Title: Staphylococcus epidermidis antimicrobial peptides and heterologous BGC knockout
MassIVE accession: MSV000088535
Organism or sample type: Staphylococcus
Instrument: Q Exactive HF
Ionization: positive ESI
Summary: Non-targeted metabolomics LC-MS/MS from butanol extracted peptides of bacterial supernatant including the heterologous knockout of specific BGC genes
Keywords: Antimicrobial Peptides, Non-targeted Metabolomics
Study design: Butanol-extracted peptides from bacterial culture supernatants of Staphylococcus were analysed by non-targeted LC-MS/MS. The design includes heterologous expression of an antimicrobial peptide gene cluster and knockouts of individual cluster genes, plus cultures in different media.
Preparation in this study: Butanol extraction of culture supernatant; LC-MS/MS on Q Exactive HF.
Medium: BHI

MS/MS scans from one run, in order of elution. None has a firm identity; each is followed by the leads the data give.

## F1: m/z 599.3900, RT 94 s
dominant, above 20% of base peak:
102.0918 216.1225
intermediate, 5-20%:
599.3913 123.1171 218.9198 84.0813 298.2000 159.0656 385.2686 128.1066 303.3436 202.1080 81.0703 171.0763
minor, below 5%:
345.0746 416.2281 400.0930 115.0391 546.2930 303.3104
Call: Low-mass fragments fit 159.0656 C7H11O4+, 123.1171 C9H15+, 102.0918 C5H12NO+, 84.0813 C5H10N+, 81.0703 C6H9+. No formula scored well. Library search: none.

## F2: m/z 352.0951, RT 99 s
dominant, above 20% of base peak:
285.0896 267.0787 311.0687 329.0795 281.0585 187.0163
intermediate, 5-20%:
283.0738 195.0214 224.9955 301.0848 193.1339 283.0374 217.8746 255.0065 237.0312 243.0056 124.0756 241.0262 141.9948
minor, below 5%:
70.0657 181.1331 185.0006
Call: Probably not a sample metabolite as such: iron adduct ion, FeC14H22N3O4+. (p = 0.89)

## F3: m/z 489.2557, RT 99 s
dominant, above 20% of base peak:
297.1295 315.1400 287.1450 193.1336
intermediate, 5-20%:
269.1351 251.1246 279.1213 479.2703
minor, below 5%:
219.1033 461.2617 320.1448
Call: Tentative formulas, best first: C21H37N4O9+ 0.21. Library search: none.

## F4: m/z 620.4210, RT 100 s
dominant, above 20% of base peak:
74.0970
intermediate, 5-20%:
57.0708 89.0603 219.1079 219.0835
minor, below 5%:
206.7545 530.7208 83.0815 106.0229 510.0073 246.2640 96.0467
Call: Low-mass fragments fit 89.0603 C4H9O2+, 74.0970 C4H12N+. No formula scored well. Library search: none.

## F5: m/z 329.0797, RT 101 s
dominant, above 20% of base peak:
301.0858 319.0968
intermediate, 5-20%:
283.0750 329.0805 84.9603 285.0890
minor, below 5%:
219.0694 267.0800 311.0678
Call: Losses from the precursor: CO to 301.0858, CH2O2 to 283.0750. No formula scored well. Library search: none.

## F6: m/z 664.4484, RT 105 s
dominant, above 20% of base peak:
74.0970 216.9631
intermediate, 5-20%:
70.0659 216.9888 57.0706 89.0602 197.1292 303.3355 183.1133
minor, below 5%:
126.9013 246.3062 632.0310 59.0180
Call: Low-mass fragments fit 89.0602 C4H9O2+, 74.0970 C4H12N+. No formula scored well. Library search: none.

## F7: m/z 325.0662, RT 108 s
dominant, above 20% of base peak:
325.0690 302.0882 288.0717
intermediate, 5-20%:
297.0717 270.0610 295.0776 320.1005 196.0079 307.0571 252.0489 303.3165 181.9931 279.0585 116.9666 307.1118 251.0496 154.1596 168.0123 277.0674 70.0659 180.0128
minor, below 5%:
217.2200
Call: Losses from the precursor: H2O to 307.0571, CO to 297.0717. No formula scored well. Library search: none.

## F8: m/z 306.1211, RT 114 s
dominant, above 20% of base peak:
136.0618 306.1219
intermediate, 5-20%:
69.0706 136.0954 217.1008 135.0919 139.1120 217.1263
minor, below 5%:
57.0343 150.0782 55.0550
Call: Low-mass fragments fit 139.1120 C9H15O+, 136.0618 C5H6N5+, 135.0919 C8H11N2+. Commonly read as 136.0618 (protonated adenine), though other structures fit. No formula scored well. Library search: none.

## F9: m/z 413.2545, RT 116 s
dominant, above 20% of base peak:
124.1123 [C8H14N+] 271.1804 [C17H23N2O+] 174.1277 [C12H16N+]
intermediate, 5-20%:
115.0870 [C5H11N2O+] 217.2460 299.1745 413.2592 [C23H33N4O3+ precursor] 70.0656 [C4H8N+] 316.2010
minor, below 5%:
303.3358
Call: Tentative composition C23H33N4O3+. Another ion of the same compound would help confirm this. (p = 0.60)

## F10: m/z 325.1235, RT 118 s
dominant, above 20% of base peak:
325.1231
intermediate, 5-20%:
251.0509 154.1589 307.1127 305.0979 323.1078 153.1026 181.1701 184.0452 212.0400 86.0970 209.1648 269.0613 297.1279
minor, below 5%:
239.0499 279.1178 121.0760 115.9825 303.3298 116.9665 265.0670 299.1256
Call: Losses from the precursor: H2O to 307.1127, CH2O2 to 279.1178, C4H8 to 269.0613. Low-mass fragments fit 153.1026 C8H13N2O+, 121.0760 C7H9N2+, 86.0970 C5H12N+. Commonly read as 86.0970 (leucine or isoleucine immonium), though other structures fit. No formula scored well. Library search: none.

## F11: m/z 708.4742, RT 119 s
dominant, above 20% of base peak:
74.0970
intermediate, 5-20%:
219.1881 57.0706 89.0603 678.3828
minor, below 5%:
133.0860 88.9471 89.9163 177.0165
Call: Low-mass fragments fit 89.0603 C4H9O2+, 74.0970 C4H12N+. No formula scored well. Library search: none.

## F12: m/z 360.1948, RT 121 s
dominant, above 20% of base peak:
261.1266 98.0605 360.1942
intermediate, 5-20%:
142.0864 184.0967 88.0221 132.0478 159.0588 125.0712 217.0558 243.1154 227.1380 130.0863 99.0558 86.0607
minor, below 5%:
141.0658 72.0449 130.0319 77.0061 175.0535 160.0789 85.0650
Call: Low-mass fragments fit 142.0864 C7H12NO2+, 130.0863 C6H12NO2+, 125.0712 C6H9N2O+, 99.0558 C4H7N2O+, 98.0605 C5H8NO+, 86.0607 C4H8NO+. Tentative formulas, best first: C16H30N3O4S+ 0.40. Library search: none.

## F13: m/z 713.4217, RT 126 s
dominant, above 20% of base peak:
216.1230 [C10H18NO4+] 84.0813 [C5H10N+] 123.1168 [C9H15+] 159.0653 [C7H11O4+] 298.2005
intermediate, 5-20%:
499.3007 115.0397 [C5H7O3+] 81.0704 [C6H9+] 285.1812 [C14H25N2O4+] 99.0447 [C5H7O2+] 102.0918 [C5H12NO+] 713.4163 [C36H61N2O12+ precursor]
minor, below 5%:
166.1589 [C11H20N+] 546.8334 202.1084 626.3701 445.9541 297.2067 86.0966 275.7779
Call: Tentative composition C36H61N2O12+. (p = 0.67)

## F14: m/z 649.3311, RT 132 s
dominant, above 20% of base peak:
649.3322 [C32H46N6NaO7+ precursor] 536.2484 [C26H35N5NaO6+] 439.1946 [C18H27N6O7+]
intermediate, 5-20%:
292.1261 [C9H18N5O6+] 70.0657 [C4H8N+] 195.0742 [C7H12N2NaO3+] 393.1912 405.2106 [C15H29N6O7+]
minor, below 5%:
535.2640 [C26H36N6NaO5+] 303.3286 86.0968 [C5H12N+] 634.5316 397.3769
Call: Tentatively Isoleucine, L-prolyl-phenylalanyl-prolylglycyl-prolyl-, CCC(C)C(NC(=O)C1CCCN1C(=O)CNC(=O)C1CCCN1C(=O)C(Cc1ccccc1)NC(=O)C1CCCN1)C(=O)O or a related isomer (C32H46N6O7, [M+Na]+). Likely class: Polypeptides. (p = 0.69).
Ranked candidates for C32H46N6O7 [M+Na]+: Isoleucine, L-prolyl-phenylalanyl-prolylglycyl-prolyl-, CCC(C)C(NC(=O)C1CCCN1C(=O)CNC(=O)C1CCCN1C(=O)C(Cc1ccccc1)NC(=O)C1CCCN1)C(=O)O: 0.69; CC(C)CC(NC(=O)C1CCCN1C(=O)CNC(=O)C1CCCN1C(=O)C(Cc1ccccc1)NC(=O)C1CCCN1)C(=O)O (in silico): 0.03; other: 0.28

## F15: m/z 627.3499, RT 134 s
dominant, above 20% of base peak:
70.0657 [C4H8N+] 229.1546 [C11H21N2O3+] 383.2289 [C18H31N4O5+] 155.0815 [C7H11N2O2+] 286.1759 [C11H22N6O3+•]
intermediate, 5-20%:
127.0867 [C6H11N2O+] 217.1335 [C13H17N2O+] 245.1282 120.0809 [C8H10N+] 183.1491 [C10H19N2O+]
minor, below 5%:
337.2224 [C16H33O7+] 252.1333 530.3023 270.1436 86.0969
Call: [M+H]+ of C32H46N6O7; probably Isoleucine, L-prolyl-phenylalanyl-prolylglycyl-prolyl-, CCC(C)C(NC(=O)C1CCCN1C(=O)CNC(=O)C1CCCN1C(=O)C(Cc1ccccc1)NC(=O)C1CCCN1)C(=O)O or a near isomer. (p = 0.74).
Ranked candidates for C32H46N6O7 [M+H]+: Isoleucine, L-prolyl-phenylalanyl-prolylglycyl-prolyl-, CCC(C)C(NC(=O)C1CCCN1C(=O)CNC(=O)C1CCCN1C(=O)C(Cc1ccccc1)NC(=O)C1CCCN1)C(=O)O: 0.74; other: 0.26

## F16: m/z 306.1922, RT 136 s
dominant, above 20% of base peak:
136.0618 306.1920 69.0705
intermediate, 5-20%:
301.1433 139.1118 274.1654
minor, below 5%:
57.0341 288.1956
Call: Low-mass fragments fit 139.1118 C9H15O+, 136.0618 C5H6N5+, 69.0705 C5H9+. Commonly read as 136.0618 (protonated adenine), though other structures fit. Tentative formulas, best first: C15H24N5O2+ 0.30. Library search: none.

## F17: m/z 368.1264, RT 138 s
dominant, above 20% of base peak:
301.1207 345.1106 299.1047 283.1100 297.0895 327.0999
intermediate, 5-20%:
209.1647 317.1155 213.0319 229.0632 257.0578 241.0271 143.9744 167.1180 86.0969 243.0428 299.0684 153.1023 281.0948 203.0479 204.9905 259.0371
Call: Probably not a sample metabolite as such: iron adduct ion, FeC15H26N3O4+. (p = 0.84)

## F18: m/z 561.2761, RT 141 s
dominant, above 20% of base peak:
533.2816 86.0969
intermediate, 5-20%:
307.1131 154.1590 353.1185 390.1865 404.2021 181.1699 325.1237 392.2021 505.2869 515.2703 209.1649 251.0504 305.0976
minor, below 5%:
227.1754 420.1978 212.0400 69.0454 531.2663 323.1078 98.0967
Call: Losses from the precursor: CO to 533.2816. Low-mass fragments fit 154.1590 C10H20N+, 86.0969 C5H12N+. Commonly read as 86.0969 (leucine or isoleucine immonium), though other structures fit. Tentative formulas, best first: C36H37N2O4+ 0.20. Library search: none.

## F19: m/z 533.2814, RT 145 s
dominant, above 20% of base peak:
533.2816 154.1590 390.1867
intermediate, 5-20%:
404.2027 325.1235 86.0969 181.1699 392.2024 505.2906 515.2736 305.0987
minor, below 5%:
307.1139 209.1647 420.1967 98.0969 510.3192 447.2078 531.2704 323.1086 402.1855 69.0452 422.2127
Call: Low-mass fragments fit 154.1590 C10H20N+, 98.0969 C6H12N+, 86.0969 C5H12N+, 69.0452 C3H5N2+. Commonly read as 86.0969 (leucine or isoleucine immonium), though other structures fit. No formula scored well. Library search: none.

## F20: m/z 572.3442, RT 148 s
dominant, above 20% of base peak:
70.0657 [C4H8N+] 473.2754 169.1335 [C9H17N2O+]
intermediate, 5-20%:
217.1332 197.1283 [C10H17N2O2+] 120.0810 [C8H10N+] 549.2765 245.1280 [C12H15N5O+•] 72.0814 [C4H10N+] 98.0605 [C5H8NO+] 376.2232 [C20H30N3O4+] 126.0552 [C6H8NO2+] 279.1716 [C15H23N2O3+]
minor, below 5%:
195.1124 531.2554 360.1907 341.1182
Call: Tentatively CC(C)CC(NC(=O)C(Cc1ccccc1)NC(=O)C1CCCN1C(=O)C1CCCN1C(=O)C(N)C(C)C)C(=O)O or a related isomer (C30H45N5O6, [M+H]+). Likely class: Polypeptides. (p = 0.60).
Ranked candidates for C30H45N5O6 [M+H]+: CC(C)CC(NC(=O)C(Cc1ccccc1)NC(=O)C1CCCN1C(=O)C1CCCN1C(=O)C(N)C(C)C)C(=O)O: 0.60; other: 0.40

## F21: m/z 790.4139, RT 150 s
dominant, above 20% of base peak:
70.0657 [C4H8N+] 229.1546 [C11H21N2O3+] 383.2283 [C17H35O9+] 155.0814 [C7H11N2O2+] 136.0757 [C8H10NO+]
intermediate, 5-20%:
120.0808 [C8H10N+] 286.1761 [C13H24N3O4+] 233.1284 [C13H17N2O2+] 127.0869 [C6H11N2O+] 261.1236 [C14H17N2O3+] 217.1330 [C11H15N5+•] 245.1282 [C14H17N2O2+]
minor, below 5%:
530.2969 183.1493 [C10H19N2O+] 390.1801 252.1338 303.3216 337.2229 408.1899
Call: Tentatively CCC(C)C(NC(=O)C1CCCN1C(=O)CNC(=O)C1CCCN1C(=O)C(Cc1ccccc1)NC(=O)C1CCCN1C(=O)C(N)Cc1ccc(O)cc1)C(=O)O or a related isomer (C41H55N7O9, [M+H]+). (p = 0.70).
Ranked candidates for C41H55N7O9 [M+H]+: CCC(C)C(NC(=O)C1CCCN1C(=O)CNC(=O)C1CCCN1C(=O)C(Cc1ccccc1)NC(=O)C1CCCN1C(=O)C(N)Cc1ccc(O)cc1)C(=O)O: 0.70; CC(C)CC(NC(=O)C1CCCN1C(=O)CNC(=O)C1CCCN1C(=O)C(Cc1ccccc1)NC(=O)C1CCCN1C(=O)C(N)Cc1ccc(O)cc1)C(=O)O (in silico): 0.03; other: 0.27

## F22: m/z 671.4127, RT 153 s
dominant, above 20% of base peak:
70.0658 [C4H8N+] 473.2759 [C25H37N4O5+] 217.1337 [C13H17N2O+] 120.0810 [C8H10N+] 245.1285 [C14H17N2O2+] 376.2230
intermediate, 5-20%:
279.1702 [C15H23N2O3+] 126.0552 [C6H8NO2+] 98.0605 [C5H8NO+] 72.0814 [C4H10N+] 360.1911 263.1388 195.1126 [C10H15N2O2+] 171.1493 [C9H19N2O+]
minor, below 5%:
342.1816 [C19H24N3O3+] 167.1181 [C9H15N2O+] 199.1447 [C10H19N2O2+]
Call: Tentatively CC(C)CC(NC(=O)C(Cc1ccccc1)NC(=O)C1CCCN1C(=O)C1CCCN1C(=O)C(NC(=O)C(N)C(C)C)C(C)C)C(=O)O or a related isomer (C35H54N6O7, [M+H]+). (p = 0.61).
Ranked candidates for C35H54N6O7 [M+H]+: CC(C)CC(NC(=O)C(Cc1ccccc1)NC(=O)C1CCCN1C(=O)C1CCCN1C(=O)C(NC(=O)C(N)C(C)C)C(C)C)C(=O)O: 0.61; CCC(C)C(NC(=O)C(Cc1ccccc1)NC(=O)C1CCCN1C(=O)C1CCCN1C(=O)C(NC(=O)C(N)C(C)C)C(C)C)C(=O)O (in silico): 0.04; other: 0.35
